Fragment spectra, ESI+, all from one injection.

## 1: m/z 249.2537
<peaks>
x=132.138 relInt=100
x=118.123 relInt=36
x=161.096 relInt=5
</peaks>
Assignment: Fragments with one fitting formula: 132.138 C7H18NO+, 118.123 C6H16NO+. RT = 83.4 min

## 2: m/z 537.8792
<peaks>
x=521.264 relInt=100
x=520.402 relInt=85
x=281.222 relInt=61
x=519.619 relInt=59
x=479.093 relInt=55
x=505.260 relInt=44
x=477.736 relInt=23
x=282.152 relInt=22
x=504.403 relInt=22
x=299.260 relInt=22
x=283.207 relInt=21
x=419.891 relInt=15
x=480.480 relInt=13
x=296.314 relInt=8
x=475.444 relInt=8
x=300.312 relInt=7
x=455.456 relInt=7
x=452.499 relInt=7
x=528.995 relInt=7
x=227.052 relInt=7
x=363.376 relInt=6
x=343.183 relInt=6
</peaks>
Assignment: Reads as inorganic or metal-containing ion. This scan alone may not settle the call. RT = 83.5 min

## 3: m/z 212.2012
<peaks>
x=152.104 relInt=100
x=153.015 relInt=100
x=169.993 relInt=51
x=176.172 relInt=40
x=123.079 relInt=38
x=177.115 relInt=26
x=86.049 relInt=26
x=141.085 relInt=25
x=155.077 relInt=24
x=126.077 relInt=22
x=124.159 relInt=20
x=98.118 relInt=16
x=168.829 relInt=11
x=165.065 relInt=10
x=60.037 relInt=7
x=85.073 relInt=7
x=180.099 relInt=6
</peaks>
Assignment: Tentative composition C13H26NO+. This scan alone may not settle the call. Much of the strong signal is not assigned to this ion. RT = 83.6 min

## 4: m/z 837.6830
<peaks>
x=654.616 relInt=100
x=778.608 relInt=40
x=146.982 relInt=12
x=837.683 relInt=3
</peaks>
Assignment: Probably SM 42:1;O2, C47H95N2O6P, as [M+Na]+. RT = 83.6 min.
Annotated peaks: m/z 146.982 C2H5NaO4P+; m/z 778.608 C44H86NNaO6P+ (loss of C3H9N); m/z 837.683 C47H95N2NaO6P+ (precursor)

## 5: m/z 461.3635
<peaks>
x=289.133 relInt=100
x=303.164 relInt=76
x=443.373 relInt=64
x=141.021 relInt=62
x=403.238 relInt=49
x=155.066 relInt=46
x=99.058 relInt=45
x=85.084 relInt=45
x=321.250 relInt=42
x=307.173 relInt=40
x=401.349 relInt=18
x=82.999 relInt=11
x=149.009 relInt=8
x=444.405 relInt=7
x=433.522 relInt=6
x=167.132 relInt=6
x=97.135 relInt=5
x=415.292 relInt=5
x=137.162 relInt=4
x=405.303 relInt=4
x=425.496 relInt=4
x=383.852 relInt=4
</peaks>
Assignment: Ion formula C29H49O4+; adduct and structure open. This scan alone may not settle the call. Much of the strong signal is not assigned to this ion. RT = 83.6 min

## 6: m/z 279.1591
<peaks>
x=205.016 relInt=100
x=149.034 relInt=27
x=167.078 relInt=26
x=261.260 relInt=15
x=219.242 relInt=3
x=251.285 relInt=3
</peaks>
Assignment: Ion formula C16H23O4+; adduct and structure open. This scan alone may not settle the call. Much of the strong signal is not assigned to this ion. RT = 83.7 min

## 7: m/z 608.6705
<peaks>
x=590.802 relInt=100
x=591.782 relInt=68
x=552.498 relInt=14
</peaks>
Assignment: Tentative composition C41H86NO+. This scan alone may not settle the call. RT = 83.8 min

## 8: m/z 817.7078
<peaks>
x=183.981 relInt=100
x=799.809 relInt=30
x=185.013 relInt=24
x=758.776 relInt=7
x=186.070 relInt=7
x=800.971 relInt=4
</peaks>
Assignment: Tentative composition C47H96N2O6P+. What was isolated is the M+2 isotope of that ion. RT = 83.8 min

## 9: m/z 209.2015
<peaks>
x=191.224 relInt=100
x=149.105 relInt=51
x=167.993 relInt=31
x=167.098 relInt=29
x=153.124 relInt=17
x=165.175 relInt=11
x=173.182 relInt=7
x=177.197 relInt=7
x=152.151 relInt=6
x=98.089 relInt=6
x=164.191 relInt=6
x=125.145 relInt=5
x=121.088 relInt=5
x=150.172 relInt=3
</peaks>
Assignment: Ion formula C13H25N2+; adduct and structure open. This scan alone may not settle the call. Much of the strong signal is not assigned to this ion. RT = 83.9 min

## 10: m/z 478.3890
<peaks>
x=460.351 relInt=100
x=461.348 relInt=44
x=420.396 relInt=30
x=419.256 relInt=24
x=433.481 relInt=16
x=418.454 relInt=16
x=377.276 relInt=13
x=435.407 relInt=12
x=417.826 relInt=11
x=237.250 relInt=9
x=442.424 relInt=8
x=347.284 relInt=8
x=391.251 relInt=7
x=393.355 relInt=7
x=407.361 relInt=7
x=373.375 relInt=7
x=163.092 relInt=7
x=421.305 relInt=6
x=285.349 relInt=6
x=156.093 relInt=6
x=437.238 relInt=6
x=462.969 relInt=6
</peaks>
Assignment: Tentative composition C29H52NO4+. RT = 84.1 min

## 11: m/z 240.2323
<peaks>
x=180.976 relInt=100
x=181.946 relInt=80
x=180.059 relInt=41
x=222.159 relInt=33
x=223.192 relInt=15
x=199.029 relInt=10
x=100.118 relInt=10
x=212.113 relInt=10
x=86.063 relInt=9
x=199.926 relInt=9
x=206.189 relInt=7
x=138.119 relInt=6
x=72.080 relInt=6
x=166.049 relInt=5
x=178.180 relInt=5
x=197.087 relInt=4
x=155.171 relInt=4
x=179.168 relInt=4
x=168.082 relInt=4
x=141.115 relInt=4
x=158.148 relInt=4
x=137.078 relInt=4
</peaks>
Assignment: Tentative composition C15H30NO+. Much of the strong signal is not assigned to this ion. RT = 84.1 min

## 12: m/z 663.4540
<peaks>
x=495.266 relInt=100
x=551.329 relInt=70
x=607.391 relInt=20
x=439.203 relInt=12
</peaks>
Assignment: Likely Tris(2,4-di-tert-butylphenyl)phosphate, CC(C)(C)c1ccc(OP(=O)(Oc2ccc(C(C)(C)C)cc2C(C)(C)C)Oc2ccc(C(C)(C)C)cc2C(C)(C)C)c(C(C)(C)C)c1 (C42H63O4P, [M+H]+). Likely class: Organic phosphoric acids and derivatives. RT = 84.2 min.
Annotated peaks: m/z 439.203 C26H32O4P+; m/z 495.266 C30H40O4P+; m/z 551.329 C34H48O4P+; m/z 607.391 C38H56O4P+ (loss of C4H8)
Possible structures for C42H63O4P [M+H]+ (probability): Tris(2,4-di-tert-butylphenyl)phosphate, CC(C)(C)c1ccc(OP(=O)(Oc2ccc(C(C)(C)C)cc2C(C)(C)C)Oc2ccc(C(C)(C)C)cc2C(C)(C)C)c(C(C)(C)C)c1: 0.80; tris(3,5-ditert-butylphenyl) phosphate, CC(C)(C)c1cc(OP(=O)(Oc2cc(C(C)(C)C)cc(C(C)(C)C)c2)Oc2cc(C(C)(C)C)cc(C(C)(C)C)c2)cc(C(C)(C)C)c1: 0.04; something else: 0.16

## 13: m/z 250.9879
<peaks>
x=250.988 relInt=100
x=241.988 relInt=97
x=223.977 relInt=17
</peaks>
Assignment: Reads as inorganic or metal-containing ion. This scan alone may not settle the call. RT = 84.2 min

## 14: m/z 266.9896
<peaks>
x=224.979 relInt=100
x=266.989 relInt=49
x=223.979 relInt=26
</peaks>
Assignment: Reads as inorganic or metal-containing ion. RT = 84.3 min

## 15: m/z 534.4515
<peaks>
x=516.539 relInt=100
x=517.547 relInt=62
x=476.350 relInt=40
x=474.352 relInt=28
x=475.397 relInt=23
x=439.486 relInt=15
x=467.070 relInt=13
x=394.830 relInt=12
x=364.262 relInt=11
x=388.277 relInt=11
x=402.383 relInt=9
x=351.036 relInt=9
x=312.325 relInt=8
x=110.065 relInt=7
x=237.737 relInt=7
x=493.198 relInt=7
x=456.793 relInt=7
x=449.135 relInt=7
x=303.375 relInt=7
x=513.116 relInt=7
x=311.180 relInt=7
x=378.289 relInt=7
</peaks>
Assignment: Tentative composition C33H60NO4+. This scan alone may not settle the call. RT = 84.4 min

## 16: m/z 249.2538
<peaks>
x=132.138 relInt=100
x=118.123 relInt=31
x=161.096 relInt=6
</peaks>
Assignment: Fragments with one fitting formula: 132.138 C7H18NO+, 118.123 C6H16NO+. RT = 84.4 min

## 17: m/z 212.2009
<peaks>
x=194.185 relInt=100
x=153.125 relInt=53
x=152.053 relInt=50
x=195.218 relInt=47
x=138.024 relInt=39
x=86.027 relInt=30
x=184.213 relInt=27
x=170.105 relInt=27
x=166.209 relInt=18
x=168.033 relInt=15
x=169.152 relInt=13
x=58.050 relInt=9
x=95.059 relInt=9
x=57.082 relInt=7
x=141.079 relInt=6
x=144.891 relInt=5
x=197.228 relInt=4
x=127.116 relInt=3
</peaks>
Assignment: Tentative composition C13H26NO+. Much of the strong signal is not assigned to this ion. RT = 84.6 min

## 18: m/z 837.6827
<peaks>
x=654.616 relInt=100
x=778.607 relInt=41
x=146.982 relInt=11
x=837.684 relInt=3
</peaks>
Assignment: Probably SM 42:1;O2, C47H95N2O6P, as [M+Na]+. RT = 84.6 min.
Annotated peaks: m/z 146.982 C2H5NaO4P+; m/z 778.607 C44H86NNaO6P+ (loss of C3H9N); m/z 837.684 C47H95N2NaO6P+ (precursor)

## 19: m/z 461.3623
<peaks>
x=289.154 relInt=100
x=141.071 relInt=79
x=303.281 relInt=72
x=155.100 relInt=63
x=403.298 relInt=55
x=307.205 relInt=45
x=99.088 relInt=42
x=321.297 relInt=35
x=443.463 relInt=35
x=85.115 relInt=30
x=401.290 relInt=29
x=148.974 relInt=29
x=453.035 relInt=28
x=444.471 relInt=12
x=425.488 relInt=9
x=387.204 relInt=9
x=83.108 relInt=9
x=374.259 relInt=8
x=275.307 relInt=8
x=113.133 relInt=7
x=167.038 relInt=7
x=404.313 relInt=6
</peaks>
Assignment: Tentative composition C29H49O4+. This scan alone may not settle the call. Much of the strong signal is not assigned to this ion. RT = 84.7 min

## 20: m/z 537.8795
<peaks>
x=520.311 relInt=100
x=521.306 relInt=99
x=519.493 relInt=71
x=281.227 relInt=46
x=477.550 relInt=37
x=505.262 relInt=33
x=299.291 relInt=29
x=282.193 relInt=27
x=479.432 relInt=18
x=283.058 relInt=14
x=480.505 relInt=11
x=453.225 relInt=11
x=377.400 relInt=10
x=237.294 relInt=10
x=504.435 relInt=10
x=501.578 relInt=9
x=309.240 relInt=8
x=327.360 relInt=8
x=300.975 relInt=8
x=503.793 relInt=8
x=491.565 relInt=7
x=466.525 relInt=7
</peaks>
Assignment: Reads as inorganic or metal-containing ion. This scan alone may not settle the call. RT = 84.7 min

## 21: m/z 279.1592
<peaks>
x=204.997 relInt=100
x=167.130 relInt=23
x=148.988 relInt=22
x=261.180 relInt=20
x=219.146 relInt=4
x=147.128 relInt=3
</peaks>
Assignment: Ion formula C16H23O4+; adduct and structure open. This scan alone may not settle the call. Much of the strong signal is not assigned to this ion. RT = 84.8 min

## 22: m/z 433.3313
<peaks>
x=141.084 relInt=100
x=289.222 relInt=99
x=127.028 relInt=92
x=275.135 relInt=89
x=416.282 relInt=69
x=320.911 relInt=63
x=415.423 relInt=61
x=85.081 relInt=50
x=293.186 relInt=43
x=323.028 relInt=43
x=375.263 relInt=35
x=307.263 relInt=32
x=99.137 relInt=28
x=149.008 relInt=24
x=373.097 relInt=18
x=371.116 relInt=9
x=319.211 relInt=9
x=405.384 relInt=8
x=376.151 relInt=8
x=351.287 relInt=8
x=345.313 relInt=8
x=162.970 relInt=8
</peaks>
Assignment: Tentative composition C27H45O4+. Much of the strong signal is not assigned to this ion. RT = 84.9 min

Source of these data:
Sample origin: Homo sapiens
Acquired on: LTQ Orbitrap Velos
Material: primary lung fibroblasts
Method: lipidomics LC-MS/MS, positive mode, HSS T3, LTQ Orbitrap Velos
Time: 48 h
Treatment: mock infection (no virus)
Dataset: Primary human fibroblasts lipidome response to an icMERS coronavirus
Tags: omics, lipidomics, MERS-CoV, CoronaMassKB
